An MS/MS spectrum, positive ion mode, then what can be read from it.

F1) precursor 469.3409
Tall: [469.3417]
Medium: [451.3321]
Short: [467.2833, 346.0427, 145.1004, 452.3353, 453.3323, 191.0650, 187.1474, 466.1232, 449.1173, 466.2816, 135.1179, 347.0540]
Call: Best ion formula, uncertain: C29H45N2O3+. Observed at 346 s.

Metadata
Species: Homo sapiens
Acquired on: maXis
Preparation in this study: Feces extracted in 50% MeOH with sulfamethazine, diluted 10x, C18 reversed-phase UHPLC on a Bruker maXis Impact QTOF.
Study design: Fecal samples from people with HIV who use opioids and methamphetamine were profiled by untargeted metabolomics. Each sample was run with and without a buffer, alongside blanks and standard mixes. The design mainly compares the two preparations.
This injection: clinical group: HIV infection with opioid and methamphetamine addiction; method: C18 RP-UHPLC, Bruker maXis Impact; treatment: no buffer; extract: 50% methanol; material: feces
Data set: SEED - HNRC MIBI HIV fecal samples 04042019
